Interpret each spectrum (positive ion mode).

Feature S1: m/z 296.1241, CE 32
84.0445,1.00(C4H6NO+) 85.0392,0.49(C3H5N2O+) 102.0549,0.55(C4H8NO2+) 136.0759,0.48(C8H10NO+) 165.0556,0.48(C9H9O3+)
216.0653,0.92(C12H10NO3+) 226.1037,0.61 237.0866,0.63(C11H13N2O4+) 262.0708,0.81 284.1087,0.62
Annotation?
C13H18N3O5+; most likely C13H17N3O5 as [M+H]+. No structure assigned. Likely class: Carboxylic acids and derivatives. Estimated probability 0.80. The spectrum may be mixed. RT 162 s.
Candidates for C13H17N3O5 [M+H]+, with the chance of each: Asparaginyl-Tyrosine, NC(=O)CC(N)C(=O)NC(Cc1ccc(O)cc1)C(=O)O 0.38; Gly-Gly-Tyr, NCC(=O)NCC(=O)NC(Cc1ccc(O)cc1)C(=O)O 0.09; other 0.53

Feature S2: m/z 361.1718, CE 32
86.0964,0.26(C5H12N+) 87.0552,0.09(C3H7N2O+) 88.0393,0.05(C3H6NO2+) 133.0608,0.71(C4H9N2O3+) 141.1022,0.07(C7H13N2O+)
156.1021,0.07(C8H14NO2+) 183.1131,0.08(C9H15N2O2+) 201.1234,1.00(C9H17N2O3+) 229.1183,0.22(C10H17N2O4+)
Which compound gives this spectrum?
C14H25N4O7+; most likely C14H24N4O7 as [M+H]+. No structure assigned. Likely class: Polypeptides. Estimated probability 1.00. RT 165 s.
Candidates for C14H24N4O7 [M+H]+, with the chance of each: Asp-Leu-Asn, CC(C)CC(NC(=O)C(N)CC(=O)O)C(=O)NC(CC(N)=O)C(=O)O 0.15; other 0.85

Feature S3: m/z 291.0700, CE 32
159.0278,1.00(C5H4N4NaO+) 291.0704,0.14(precursor)
What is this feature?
Tentatively Inosine, O=c1nc[nH]c2c1ncn2C1OC(CO)C(O)C1O (C10H12N4O5, [M+Na]+). Estimated probability 0.55. RT 165 s.
Candidates for C10H12N4O5 [M+Na]+, with the chance of each: Inosine, O=c1nc[nH]c2c1ncn2C1OC(CO)C(O)C1O 0.55; O=C1N=CN=C2C1C=NN2C1OC(CO)C(O)C1O 0.05; other 0.40

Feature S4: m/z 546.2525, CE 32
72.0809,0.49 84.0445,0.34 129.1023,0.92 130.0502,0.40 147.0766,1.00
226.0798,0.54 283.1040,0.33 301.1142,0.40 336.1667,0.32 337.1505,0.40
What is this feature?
By mass alone: 147.0766 C5H11N2O3+, 130.0502 C5H8NO3+, 129.1023 C6H13N2O+, 84.0445 C4H6NO+, 72.0809 C4H10N+. Formula: undetermined. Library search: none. RT 167 s.

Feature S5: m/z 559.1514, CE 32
159.0280,1.00(C5H4N4NaO+) 291.0701,0.69(C10H12N4NaO5+)
Which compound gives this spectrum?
The ion is C20H24N8NaO10+. This scan alone may not settle the call. Estimated probability 0.97. RT 167 s.

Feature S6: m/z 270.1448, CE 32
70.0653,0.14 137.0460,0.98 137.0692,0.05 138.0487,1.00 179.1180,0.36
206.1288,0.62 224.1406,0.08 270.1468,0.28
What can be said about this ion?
Ion formula probably C12H20N3O4+. The spectrum may be mixed. RT 167 s.

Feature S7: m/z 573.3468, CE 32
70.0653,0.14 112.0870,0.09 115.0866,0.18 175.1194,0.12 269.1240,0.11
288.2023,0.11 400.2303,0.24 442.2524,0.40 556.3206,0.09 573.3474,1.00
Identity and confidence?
Mass differences fit NH3 to 556.3206. By mass alone: 115.0866 C5H11N2O+, 112.0870 C5H10N3+, 70.0653 C4H8N+. Formula: undetermined. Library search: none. RT 168 s.

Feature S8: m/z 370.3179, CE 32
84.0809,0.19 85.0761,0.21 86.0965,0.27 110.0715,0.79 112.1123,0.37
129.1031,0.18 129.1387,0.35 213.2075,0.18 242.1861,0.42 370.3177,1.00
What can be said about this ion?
By mass alone: 129.1387 C7H17N2+, 112.1123 C7H14N+, 110.0715 C5H8N3+, 86.0965 C5H12N+, 85.0761 C4H9N2+, 84.0809 C5H10N+. Tentative formulas, best first: C19H40N5O2+, score 0.40. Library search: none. The spectrum may be mixed. RT 168 s.

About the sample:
Source: Homo sapiens
Instrument: Thermo Q Exactive HF-X Orbitrap
Birth outcome: Not-live birth
Material: seminal plasma
Clinical group: low semen quality
Run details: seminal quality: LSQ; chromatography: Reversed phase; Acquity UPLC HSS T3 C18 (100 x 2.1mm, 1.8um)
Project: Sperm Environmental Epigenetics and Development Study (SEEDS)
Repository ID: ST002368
